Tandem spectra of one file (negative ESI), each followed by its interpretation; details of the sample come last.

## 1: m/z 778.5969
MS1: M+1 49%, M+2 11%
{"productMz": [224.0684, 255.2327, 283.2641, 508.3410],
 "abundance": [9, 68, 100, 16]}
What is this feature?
A weak lead: PC O-33:0, C41H84NO7P, [M+HCOO]-. RT 144 s. Collision energy 32.5.
Peak assignments: 508.3410: C25H51NO7P-; 283.2641: C18H35O2-; 255.2327: C16H31O2-; 224.0684: C7H15NO5P-

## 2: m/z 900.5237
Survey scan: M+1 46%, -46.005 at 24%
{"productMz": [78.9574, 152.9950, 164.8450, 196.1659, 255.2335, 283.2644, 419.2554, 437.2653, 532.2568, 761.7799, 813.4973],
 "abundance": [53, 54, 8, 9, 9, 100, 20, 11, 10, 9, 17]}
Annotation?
Best ion formula, uncertain: C46H79NO14P-. RT 145 s. Collision energy 32.5.
Peak assignments: 419.2554: C21H40O6P-; 283.2644: C18H35O2-; 255.2335: C16H31O2-; 152.9950: C3H6O5P-

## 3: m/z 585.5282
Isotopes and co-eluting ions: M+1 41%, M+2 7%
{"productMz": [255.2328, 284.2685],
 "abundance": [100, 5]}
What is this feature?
Candidate ion formulas, none certain: C36H73O3S- (score 0.10, explains 63%). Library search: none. RT 145 s. Collision energy 32.5.

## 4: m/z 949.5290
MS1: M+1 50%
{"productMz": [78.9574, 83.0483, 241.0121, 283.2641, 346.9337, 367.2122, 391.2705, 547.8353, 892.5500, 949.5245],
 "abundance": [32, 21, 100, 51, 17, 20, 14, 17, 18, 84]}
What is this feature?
Tentatively CCC=CCC(O)C=CC1OC(O)CC(O)C1CC=CCCCC(=O)OC(COC(=O)CCCCCCCCCCCCCCCCC)COP(=O)(O)OC1C(O)C(O)C(O)C(O)C1O or a related isomer (C47H83O17P, [M-H]-). A better scan would help confirm this. RT 145 s. Collision energy 32.5.
Peak assignments: 949.5245: precursor; 391.2705: C20H39O7-; 367.2122: C20H31O6-; 283.2641: C18H35O2-; 241.0121: C6H10O8P-

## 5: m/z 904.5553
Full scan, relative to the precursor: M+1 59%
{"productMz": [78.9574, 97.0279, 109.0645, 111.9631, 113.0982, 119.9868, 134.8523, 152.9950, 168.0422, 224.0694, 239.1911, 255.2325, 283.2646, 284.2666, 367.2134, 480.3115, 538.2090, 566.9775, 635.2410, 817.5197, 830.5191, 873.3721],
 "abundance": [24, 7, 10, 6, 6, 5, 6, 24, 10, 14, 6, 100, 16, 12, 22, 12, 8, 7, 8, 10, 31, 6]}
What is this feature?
Tentatively CCCCCCCCCCCCCCCC(=O)OCC(COP(=O)([O-])OCC[N+](C)(C)C)OC(=O)CCCC=CCC1C2CC(OO2)C1C=CC(CCCCC)OO or a related isomer (C44H80NO12P, [M+CH3COO]-). RT 147 s. Collision energy 32.5.
Peak assignments: 830.5191: C43H77NO12P- loss of C3H6O2; 480.3115: C30H42NO4-; 283.2646: C18H35O2-; 255.2325: C16H31O2-; 224.0694: C7H15NO5P-; 168.0422: C4H11NO4P-; 152.9950: C3H6O5P-
Structure candidates for C44H80NO12P [M+CH3COO]-, most likely first: CCCCCCCCCCCCCCCC(=O)OCC(COP(=O)([O-])OCC[N+](C)(C)C)OC(=O)CCCC=CCC1C2CC(OO2)C1C=CC(CCCCC)OO 0.33; CCC=CCC(O)C=CC1OC(O)CC(O)C1CC=CCCCC(=O)OC(COC(=O)CCCCCCCCCCCCCCC)COP(=O)([O-])OCC[N+](C)(C)C 0.18; something else 0.49

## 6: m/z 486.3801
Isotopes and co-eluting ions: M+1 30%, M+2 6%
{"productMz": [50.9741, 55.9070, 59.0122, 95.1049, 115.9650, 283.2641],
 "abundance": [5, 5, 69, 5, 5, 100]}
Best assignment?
Best ion formula, uncertain: C27H52NO6-. RT 142 s. Collision energy 32.5.
Peak assignments: 283.2641: C18H35O2-

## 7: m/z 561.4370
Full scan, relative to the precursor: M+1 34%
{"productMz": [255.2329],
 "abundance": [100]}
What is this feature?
Best ion formula, uncertain: C31H61O8-. A better scan would help confirm this. RT 145 s. Collision energy 32.5.
Peak assignments: 255.2329: C16H31O2-

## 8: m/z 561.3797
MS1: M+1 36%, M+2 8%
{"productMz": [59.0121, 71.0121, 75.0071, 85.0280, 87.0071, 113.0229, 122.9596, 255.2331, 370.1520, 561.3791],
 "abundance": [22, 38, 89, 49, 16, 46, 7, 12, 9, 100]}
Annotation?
C33H53O7-; most likely C33H54O7 as [M-H]-. No structure assigned. Much of the strong signal is not assigned to this ion. RT 143 s. Collision energy 32.5.

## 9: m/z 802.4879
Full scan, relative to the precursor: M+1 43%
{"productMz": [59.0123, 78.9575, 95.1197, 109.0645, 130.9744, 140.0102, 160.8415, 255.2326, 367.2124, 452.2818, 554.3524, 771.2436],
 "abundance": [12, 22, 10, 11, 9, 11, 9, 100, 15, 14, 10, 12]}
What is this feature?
Best ion formula, uncertain: C41H73NO12P-. RT 147 s. Collision energy 32.5.
Peak assignments: 367.2124: C20H31O6-; 255.2326: C16H31O2-

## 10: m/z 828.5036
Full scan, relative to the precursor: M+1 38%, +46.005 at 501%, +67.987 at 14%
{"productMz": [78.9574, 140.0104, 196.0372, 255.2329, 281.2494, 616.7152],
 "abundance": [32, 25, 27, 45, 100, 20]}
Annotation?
Best ion formula, uncertain: C43H75NO12P-. A better scan would help confirm this. RT 148 s. Collision energy 32.5.

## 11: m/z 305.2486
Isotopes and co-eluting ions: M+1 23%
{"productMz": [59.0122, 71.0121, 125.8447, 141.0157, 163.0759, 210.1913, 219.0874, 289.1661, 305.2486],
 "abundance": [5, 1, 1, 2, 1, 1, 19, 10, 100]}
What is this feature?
Best ion formula, uncertain: C20H33O2-. RT 144 s. Collision energy 32.5.

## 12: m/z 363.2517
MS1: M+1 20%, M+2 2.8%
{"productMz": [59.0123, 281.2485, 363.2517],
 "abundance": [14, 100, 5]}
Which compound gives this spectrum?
Best ion formula, uncertain: C20H36NaO4-. Another ion of the same compound would help confirm this. RT 149 s. Collision energy 32.5.
Peak assignments: 363.2517: precursor; 281.2485: C18H33O2- loss of C2H3NaO2

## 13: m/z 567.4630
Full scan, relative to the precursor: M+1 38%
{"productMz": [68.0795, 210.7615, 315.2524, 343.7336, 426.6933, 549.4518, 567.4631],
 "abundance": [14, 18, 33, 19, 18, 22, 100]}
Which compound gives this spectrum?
Best ion formula, uncertain: C34H63O6-. RT 146 s. Collision energy 32.5.

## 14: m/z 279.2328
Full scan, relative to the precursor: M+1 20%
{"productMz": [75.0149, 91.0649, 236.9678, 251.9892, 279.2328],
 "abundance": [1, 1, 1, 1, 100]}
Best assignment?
Best ion formula, uncertain: C18H31O2-. RT 143 s. Collision energy 32.5.

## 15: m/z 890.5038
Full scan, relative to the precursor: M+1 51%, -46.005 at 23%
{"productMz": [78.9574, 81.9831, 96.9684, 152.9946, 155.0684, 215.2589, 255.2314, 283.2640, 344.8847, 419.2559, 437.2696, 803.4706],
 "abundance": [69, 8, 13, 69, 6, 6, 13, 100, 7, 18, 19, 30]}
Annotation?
Best ion formula, uncertain: C44H77NO15P-. Another ion of the same compound would help confirm this. RT 142 s. Collision energy 32.5.
Peak assignments: 803.4706: C41H72O13P- loss of C3H5NO2; 437.2696: C28H37O4-; 419.2559: C21H40O6P-; 283.2640: C18H35O2-; 152.9946: C3H6O5P-

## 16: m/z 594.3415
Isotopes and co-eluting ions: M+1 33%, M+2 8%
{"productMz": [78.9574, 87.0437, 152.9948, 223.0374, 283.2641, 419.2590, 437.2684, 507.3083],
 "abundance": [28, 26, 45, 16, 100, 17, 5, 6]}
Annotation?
A weak lead: PS 22:0, C28H54NO10P, [M-H]-. RT 142 s. Collision energy 32.5.
Peak assignments: 507.3083: C25H48O8P- loss of C3H5NO2; 283.2641: C18H35O2-; 223.0374: C7H12O6P-; 152.9948: C3H6O5P-

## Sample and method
Species: Homo sapiens
Acquired on: Thermo Q Exactive Orbitrap
Study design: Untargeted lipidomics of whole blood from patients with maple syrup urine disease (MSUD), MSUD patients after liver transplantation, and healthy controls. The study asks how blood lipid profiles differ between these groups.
Method: reversed-phase C18, negative mode
Extract: methanol
Material: whole blood
Clinical group: MSUD after liver transplant
This injection: sample source: Whole blood
Study: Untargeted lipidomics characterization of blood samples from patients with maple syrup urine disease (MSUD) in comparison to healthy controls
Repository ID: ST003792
